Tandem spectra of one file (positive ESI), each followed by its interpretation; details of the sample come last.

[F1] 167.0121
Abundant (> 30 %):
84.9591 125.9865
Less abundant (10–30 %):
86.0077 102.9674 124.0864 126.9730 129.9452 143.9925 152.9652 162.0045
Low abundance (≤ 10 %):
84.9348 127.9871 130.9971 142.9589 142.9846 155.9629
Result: Probably not a sample metabolite as such: calcium adduct ion, CaC5H7N2O2+. This scan alone may not settle the call. (p = 0.83). Elutes at 14.3 min.

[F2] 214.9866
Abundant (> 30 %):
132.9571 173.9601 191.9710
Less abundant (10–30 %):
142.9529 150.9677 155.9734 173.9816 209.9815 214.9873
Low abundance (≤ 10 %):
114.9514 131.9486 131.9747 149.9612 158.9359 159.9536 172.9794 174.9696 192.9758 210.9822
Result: Reads as inorganic or metal-containing ion. (p = 0.80). Elutes at 14.2 min.

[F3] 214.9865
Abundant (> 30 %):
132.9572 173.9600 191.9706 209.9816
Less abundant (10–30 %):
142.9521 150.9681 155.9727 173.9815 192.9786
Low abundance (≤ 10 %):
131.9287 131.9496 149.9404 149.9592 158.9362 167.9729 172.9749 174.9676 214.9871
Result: Reads as inorganic or metal-containing ion. (p = 0.80). Elutes at 14.2 min.

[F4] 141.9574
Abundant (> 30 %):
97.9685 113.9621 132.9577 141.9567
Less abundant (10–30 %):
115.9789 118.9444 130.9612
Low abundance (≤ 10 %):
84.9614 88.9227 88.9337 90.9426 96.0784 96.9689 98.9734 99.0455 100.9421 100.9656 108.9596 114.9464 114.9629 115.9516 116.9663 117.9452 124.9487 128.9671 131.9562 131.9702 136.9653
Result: Reads as inorganic or metal-containing ion. (p = 0.80). Elutes at 14.1 min.

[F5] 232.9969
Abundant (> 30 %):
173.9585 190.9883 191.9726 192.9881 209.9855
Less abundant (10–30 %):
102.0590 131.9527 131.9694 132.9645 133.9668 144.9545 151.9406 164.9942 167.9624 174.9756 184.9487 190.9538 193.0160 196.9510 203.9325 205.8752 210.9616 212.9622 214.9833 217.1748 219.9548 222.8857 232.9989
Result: Reads as inorganic or metal-containing ion. (p = 0.65). Elutes at 14.2 min.

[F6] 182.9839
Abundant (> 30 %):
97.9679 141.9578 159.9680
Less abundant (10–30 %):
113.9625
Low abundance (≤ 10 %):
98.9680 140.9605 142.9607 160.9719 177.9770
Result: Reads as inorganic or metal-containing ion. (p = 0.80). Elutes at 14.1 min.

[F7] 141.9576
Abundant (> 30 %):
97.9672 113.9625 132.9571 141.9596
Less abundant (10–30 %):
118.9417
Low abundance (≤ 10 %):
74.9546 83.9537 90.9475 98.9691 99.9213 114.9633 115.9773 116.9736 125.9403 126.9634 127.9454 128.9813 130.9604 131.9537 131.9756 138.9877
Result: Reads as inorganic or metal-containing ion. (p = 0.80). Elutes at 14.1 min.

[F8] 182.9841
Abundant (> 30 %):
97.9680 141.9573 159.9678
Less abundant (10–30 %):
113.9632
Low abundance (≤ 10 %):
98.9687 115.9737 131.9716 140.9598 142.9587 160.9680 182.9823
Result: Reads as inorganic or metal-containing ion. (p = 0.80). Elutes at 14.1 min.

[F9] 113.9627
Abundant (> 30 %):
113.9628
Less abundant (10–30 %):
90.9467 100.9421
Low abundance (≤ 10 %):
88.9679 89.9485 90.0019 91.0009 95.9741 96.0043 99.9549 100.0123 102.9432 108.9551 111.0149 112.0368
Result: Reads as inorganic or metal-containing ion. (p = 0.80). Elutes at 14.1 min.

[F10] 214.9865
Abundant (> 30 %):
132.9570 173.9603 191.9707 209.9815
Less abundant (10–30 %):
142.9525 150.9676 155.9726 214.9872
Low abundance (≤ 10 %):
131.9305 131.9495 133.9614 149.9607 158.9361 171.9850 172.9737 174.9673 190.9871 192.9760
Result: Reads as inorganic or metal-containing ion. (p = 0.80). Elutes at 14.2 min.

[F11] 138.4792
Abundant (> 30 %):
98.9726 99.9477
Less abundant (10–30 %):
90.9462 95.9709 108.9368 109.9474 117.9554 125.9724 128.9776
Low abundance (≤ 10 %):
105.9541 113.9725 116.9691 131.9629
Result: Reads as inorganic or metal-containing ion. (p = 0.80). Elutes at 14.2 min.

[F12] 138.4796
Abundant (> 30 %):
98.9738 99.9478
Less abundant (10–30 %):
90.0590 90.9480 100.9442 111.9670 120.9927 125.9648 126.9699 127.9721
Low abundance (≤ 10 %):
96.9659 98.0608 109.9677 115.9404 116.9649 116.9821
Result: Reads as inorganic or metal-containing ion. (p = 0.80). Elutes at 14.2 min.

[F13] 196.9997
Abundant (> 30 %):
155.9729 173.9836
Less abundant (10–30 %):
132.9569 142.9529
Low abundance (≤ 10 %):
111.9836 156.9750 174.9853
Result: Reads as inorganic or metal-containing ion. (p = 0.80). Elutes at 14.3 min.

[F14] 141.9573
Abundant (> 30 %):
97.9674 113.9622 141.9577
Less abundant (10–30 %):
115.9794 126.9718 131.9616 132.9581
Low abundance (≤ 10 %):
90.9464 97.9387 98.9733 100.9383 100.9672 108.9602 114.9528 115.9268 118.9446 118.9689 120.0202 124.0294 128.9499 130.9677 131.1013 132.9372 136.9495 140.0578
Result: Reads as inorganic or metal-containing ion. (p = 0.80). Elutes at 14.2 min.

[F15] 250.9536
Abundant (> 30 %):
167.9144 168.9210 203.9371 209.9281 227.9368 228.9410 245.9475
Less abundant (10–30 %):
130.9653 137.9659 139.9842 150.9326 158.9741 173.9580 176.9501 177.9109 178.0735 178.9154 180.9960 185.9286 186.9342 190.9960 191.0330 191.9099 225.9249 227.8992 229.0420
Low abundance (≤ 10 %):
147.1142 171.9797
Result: Reads as inorganic or metal-containing ion. (p = 0.65). Elutes at 14.2 min.

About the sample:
Source: Mus musculus
Acquired on: Bruker impact HD (Q-TOF)
Preparation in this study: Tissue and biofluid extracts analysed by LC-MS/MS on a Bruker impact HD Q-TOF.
Sample metadata: time: embryonic day 17.5
Data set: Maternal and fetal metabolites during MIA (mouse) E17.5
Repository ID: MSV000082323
